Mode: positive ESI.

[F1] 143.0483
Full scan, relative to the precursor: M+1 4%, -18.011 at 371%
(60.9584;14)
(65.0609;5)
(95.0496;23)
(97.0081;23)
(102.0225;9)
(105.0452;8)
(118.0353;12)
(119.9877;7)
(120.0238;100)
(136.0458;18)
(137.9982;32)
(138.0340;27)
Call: Small ions: 95.0496 C6H7O+. Formula: undetermined. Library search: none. RT = 22.3 min CE 35.

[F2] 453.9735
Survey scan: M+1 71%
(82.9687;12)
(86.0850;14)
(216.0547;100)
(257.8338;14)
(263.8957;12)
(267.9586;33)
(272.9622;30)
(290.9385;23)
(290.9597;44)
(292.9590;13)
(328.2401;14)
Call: Likely inorganic or metal-containing ion. Confidence 0.65. RT = 22.3 min CE 35.

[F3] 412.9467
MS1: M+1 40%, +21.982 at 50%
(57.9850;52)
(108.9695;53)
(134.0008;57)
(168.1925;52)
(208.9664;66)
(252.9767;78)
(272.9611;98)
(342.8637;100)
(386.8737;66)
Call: Likely inorganic or metal-containing ion. Confidence 0.65. RT = 22.5 min CE 35.

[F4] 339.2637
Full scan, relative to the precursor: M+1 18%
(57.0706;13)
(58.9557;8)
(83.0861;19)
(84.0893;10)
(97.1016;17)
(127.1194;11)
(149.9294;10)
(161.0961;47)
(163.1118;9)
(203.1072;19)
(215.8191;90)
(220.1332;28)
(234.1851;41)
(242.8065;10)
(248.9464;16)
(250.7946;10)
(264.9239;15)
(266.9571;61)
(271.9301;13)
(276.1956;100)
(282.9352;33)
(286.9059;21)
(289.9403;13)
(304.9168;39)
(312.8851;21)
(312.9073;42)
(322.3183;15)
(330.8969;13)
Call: Small ions: 163.1118 C11H15O+, 97.1016 C7H13+, 83.0861 C6H11+. Formula: undetermined. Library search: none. RT = 22.5 min CE 35.

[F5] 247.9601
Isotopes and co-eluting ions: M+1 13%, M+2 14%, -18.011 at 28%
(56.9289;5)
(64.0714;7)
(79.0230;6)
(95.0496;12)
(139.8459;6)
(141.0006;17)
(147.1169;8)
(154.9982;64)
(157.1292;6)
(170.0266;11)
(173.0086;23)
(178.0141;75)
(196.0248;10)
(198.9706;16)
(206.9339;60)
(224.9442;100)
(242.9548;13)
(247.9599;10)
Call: Likely inorganic or metal-containing ion. This scan alone may not settle the call. Confidence 0.78. RT = 22.6 min CE 35.

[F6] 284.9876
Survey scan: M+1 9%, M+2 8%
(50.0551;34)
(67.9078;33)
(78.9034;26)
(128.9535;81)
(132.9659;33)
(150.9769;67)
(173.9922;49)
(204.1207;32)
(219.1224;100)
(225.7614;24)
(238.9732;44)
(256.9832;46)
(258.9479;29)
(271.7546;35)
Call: Likely inorganic or metal-containing ion. Confidence 0.65. RT = 22.7 min CE 35.

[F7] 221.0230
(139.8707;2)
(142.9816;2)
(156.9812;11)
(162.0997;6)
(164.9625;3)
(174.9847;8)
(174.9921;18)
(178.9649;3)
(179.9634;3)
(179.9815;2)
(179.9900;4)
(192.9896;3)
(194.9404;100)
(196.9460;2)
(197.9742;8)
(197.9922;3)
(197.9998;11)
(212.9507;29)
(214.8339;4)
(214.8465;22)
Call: Likely inorganic or metal-containing ion. Confidence 0.80. The spectrum may be mixed. RT = 22.8 min CE 35.

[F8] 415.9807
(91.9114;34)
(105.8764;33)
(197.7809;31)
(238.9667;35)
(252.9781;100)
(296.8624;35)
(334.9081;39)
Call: Likely inorganic or metal-containing ion. Confidence 0.65. RT = 22.8 min CE 35.

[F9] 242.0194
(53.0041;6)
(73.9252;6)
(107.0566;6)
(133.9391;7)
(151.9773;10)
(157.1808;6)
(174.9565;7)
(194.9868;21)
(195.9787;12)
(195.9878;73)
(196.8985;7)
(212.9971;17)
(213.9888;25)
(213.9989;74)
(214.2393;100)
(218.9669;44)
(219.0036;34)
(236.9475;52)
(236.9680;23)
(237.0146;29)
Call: Formula: undetermined. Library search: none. The spectrum may be mixed. RT = 22.8 min CE 35.

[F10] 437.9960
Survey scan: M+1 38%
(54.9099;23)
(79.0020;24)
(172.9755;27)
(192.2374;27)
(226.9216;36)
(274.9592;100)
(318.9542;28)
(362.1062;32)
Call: Likely inorganic or metal-containing ion. Confidence 0.65. RT = 22.9 min CE 35.

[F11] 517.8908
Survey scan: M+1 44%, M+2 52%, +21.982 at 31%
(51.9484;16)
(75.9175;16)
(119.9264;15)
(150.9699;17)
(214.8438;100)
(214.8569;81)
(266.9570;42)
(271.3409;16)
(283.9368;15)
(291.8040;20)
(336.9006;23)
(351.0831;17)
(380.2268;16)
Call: Likely inorganic or metal-containing ion. Confidence 0.65. RT = 23.0 min CE 35.

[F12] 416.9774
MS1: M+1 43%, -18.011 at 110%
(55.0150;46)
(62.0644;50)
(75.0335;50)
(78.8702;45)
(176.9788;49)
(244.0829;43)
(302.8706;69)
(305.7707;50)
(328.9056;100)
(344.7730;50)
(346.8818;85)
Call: Likely inorganic or metal-containing ion. Confidence 0.65. RT = 23.0 min CE 35.

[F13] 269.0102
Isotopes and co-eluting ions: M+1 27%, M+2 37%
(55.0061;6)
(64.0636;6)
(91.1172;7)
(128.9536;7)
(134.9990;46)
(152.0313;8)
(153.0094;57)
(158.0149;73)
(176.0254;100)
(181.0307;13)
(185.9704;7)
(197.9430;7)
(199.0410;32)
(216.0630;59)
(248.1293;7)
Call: Likely metal adduct ion. Confidence 0.51. RT = 23.1 min CE 35.

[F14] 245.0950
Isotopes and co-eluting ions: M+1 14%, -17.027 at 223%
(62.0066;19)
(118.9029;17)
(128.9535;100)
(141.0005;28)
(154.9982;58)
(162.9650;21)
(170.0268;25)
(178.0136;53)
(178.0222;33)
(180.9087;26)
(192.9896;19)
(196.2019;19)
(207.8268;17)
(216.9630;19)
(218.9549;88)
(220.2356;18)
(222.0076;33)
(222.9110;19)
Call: Composition C10H17N2O3S+; not identified further. This ion alone may not settle the call. Some main peaks are unassigned, so the spectrum may be mixed. RT = 23.1 min CE 35.

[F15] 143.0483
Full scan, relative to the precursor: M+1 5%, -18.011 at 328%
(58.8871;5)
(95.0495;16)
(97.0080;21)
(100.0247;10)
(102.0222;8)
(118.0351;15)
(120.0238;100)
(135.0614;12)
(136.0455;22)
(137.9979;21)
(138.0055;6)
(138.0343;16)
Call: Losses from the precursor: C2H6O to 97.0080. Small ions: 95.0495 C6H7O+. Formula: undetermined. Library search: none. RT = 23.3 min CE 35.

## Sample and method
Mass spectrometer: Q Exactive
Sample metadata: setting: Puget Sound seawater, 8 m depth, summer; method: HILIC positive mode DDA; material: marine particulate matter on filter; treatment: 13C7,15N-labelled homarine; time: 96 hours; dose: 90 nM; latitude and longitude as deposited: 48.15 N, 123.01 W
Study: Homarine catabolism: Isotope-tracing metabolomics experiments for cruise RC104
